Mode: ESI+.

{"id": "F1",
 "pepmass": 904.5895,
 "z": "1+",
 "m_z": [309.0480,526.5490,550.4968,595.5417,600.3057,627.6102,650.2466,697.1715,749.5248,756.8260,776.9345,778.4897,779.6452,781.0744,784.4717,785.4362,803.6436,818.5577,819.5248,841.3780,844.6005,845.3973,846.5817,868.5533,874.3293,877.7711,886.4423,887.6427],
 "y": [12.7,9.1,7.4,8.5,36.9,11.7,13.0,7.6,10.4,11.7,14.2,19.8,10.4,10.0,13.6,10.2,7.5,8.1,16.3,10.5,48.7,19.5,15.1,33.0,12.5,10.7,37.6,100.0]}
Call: Ion formula probably C47H87NO13P+. Retention 16.8 min.

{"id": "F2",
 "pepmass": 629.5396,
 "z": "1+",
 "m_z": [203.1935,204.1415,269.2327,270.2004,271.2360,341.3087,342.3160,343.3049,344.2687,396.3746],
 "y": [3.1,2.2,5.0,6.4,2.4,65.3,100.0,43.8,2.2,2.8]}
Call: Ion formula probably C41H71O4+. What was isolated is the M+2 isotope of that ion. Retention 17.1 min.

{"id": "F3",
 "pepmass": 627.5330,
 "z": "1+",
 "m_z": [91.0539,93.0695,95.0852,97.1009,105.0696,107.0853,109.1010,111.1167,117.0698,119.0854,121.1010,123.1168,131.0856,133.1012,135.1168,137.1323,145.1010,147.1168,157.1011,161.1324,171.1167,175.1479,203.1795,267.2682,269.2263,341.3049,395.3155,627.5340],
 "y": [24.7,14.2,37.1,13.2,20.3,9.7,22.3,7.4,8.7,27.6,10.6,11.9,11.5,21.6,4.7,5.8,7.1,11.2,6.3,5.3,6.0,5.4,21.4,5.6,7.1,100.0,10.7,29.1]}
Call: Ion formula probably C41H71O4+. Retention 17.2 min.
Fragment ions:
  91.0539 C7H7+
  93.0695 C7H9+
  95.0852 C7H11+
  97.1009 C7H13+
  105.0696 C8H9+
  107.0853 C8H11+
  109.1010 C8H13+
  111.1167 C8H15+
  117.0698 C9H9+
  119.0854 C9H11+
  121.1010 C9H13+
  123.1168 C9H15+
  131.0856 C10H11+
  133.1012 C10H13+
  135.1168 C10H15+
  137.1323 C10H17+
  145.1010 C11H13+
  147.1168 C11H15+
  157.1011 C12H13+
  161.1324 C12H17+
  171.1167 C13H15+
  175.1479 C13H19+
  203.1795 C15H23+
  267.2682 C18H35O+
  269.2263 C20H29+
  341.3049 C21H41O3+
  395.3155 C24H43O4+
  627.5340 precursor

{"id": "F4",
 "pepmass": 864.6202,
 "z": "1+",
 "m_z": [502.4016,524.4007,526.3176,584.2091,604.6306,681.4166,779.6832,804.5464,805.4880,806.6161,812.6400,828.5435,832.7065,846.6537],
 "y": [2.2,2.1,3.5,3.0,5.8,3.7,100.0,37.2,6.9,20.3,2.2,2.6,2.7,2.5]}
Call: Ion formula probably C46H90NO11S+. This scan alone may not settle the call. Much of the strong signal is not assigned to this ion. Retention 17.2 min.

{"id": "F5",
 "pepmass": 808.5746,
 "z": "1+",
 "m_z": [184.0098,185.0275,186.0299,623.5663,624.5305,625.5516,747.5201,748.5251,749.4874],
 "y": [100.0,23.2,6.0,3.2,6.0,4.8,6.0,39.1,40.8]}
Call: Ion formula probably C46H81NO8P+. What was isolated is the M+2 isotope of that ion. Retention 17.4 min.

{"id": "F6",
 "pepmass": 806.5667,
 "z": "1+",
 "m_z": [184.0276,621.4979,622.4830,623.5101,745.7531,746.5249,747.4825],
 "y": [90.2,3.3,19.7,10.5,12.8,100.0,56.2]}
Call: Likely formula C46H80NO8P ([M+H]+, ion C46H81NO8P+). This scan alone may not settle the call. (p = 0.73). Retention 17.5 min.
Fragment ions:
  184.0276 C8H9O3P+•
  622.4830 C40H64NO4+ loss of C6H17O4P
  746.5249 C44H75O7P+•

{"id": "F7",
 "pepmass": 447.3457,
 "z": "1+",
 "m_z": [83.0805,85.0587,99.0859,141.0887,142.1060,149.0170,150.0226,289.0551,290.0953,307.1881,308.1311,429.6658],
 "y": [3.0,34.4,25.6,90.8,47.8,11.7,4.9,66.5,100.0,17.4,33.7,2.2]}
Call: Ion formula probably C28H47O4+. This scan alone may not settle the call. Much of the strong signal is not assigned to this ion. Retention 17.6 min.

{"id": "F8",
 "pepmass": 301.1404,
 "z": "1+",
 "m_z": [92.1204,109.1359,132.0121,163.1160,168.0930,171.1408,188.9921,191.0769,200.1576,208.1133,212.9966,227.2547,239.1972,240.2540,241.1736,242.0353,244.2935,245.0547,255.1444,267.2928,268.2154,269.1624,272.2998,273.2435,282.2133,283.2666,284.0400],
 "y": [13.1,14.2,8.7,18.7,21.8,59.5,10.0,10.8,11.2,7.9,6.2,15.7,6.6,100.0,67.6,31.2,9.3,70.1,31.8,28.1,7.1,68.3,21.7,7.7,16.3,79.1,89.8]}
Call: Ion formula probably C16H22NaO4+. This scan alone may not settle the call. Retention 17.8 min.

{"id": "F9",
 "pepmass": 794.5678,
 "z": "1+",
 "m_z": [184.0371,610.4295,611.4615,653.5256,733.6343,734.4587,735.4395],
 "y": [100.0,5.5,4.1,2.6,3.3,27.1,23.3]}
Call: Likely formula C45H80NO8P ([M+H]+, ion C45H81NO8P+). (p = 0.72). Retention 17.9 min.
Fragment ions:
  184.0371 C4H11NO5P+
  611.4615 C32H68O8P+ loss of C13H13N

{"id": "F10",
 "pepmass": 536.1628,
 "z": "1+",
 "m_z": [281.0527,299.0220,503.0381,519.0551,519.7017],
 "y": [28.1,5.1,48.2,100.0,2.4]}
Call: Reads as siloxane background ion. This scan alone may not settle the call. (p = 0.93). Retention 18.5 min.

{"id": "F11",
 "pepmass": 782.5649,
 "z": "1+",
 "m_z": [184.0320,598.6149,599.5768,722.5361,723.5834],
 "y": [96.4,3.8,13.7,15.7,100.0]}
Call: Ion formula probably C44H81NO8P+. This scan alone may not settle the call. Retention 18.8 min.

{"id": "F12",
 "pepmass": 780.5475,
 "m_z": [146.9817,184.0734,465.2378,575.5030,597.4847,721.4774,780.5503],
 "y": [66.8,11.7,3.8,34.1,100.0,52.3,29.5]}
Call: Likely formula C42H80NO8P ([M+Na]+, ion C42H80NNaO8P+). Class: Glycerophospholipids. (p = 0.83). Retention 18.8 min.
Fragment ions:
  146.9817 C2H5NaO4P+
  575.5030 C37H67O4+
  721.4774 C39H71NaO8P+ loss of C3H9N
  780.5503 precursor

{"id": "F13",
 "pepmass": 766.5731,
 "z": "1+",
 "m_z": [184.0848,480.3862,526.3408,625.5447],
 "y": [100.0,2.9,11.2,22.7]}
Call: Ion formula probably C44H81NO7P+. Class: Glycerophospholipids. This scan alone may not settle the call. (p = 0.77). Retention 19.4 min.
Fragment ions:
  526.3408 C29H51O6P+•

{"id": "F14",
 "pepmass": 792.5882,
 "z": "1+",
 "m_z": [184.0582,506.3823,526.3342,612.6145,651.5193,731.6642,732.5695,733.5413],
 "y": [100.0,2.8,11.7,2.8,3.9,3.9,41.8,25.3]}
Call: Ion formula probably C46H83NO7P+. Retention 19.7 min.

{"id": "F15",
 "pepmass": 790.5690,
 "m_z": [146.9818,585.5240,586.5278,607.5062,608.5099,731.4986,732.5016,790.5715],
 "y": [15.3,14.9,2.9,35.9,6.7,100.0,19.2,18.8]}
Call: Likely formula C44H82NO7P ([M+Na]+, ion C44H82NNaO7P+). Class: Glycerophospholipids. (p = 0.74). Retention 19.7 min.
Fragment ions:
  146.9818 C2H5NaO4P+
  585.5240 C39H69O3+
  731.4986 C41H73NaO7P+ loss of C3H9N
  790.5715 precursor

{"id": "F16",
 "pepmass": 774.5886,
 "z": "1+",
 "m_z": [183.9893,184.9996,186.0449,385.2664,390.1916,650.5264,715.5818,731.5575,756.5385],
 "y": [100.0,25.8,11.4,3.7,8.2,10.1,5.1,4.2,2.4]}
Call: Ion formula probably C46H80NO8+. This scan alone may not settle the call. Retention 19.8 min.

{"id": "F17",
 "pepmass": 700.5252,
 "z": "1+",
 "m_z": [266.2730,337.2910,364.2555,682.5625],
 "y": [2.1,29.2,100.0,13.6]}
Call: Ion formula probably C39H75NO7P+. This scan alone may not settle the call. Retention 20.3 min.

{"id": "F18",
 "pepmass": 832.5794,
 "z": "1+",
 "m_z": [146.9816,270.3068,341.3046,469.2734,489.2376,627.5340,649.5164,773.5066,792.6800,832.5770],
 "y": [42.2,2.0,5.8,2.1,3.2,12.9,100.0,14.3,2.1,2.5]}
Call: A weak lead: PC 38:4, C46H84NO8P, [M+Na]+. (p = 0.50). Retention 20.4 min.
Fragment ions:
  146.9816 C2H5NaO4P+
  341.3046 C21H41O3+
  773.5066 C43H75NaO8P+ loss of C3H9N
  832.5770 precursor

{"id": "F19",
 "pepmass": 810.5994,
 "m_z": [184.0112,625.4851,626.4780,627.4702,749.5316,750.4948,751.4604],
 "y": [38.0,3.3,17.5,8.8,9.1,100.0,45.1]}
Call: Ion formula probably C46H85NO8P+. Much of the strong signal is not assigned to this ion. Retention 20.8 min.

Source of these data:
Species: Homo sapiens
Study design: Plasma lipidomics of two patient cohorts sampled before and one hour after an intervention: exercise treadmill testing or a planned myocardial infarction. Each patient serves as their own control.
This injection: extract: modified Folch chloroform/methanol; material: plasma; method: LC-MS positive mode, Orbitrap Velos, CSH column
Project: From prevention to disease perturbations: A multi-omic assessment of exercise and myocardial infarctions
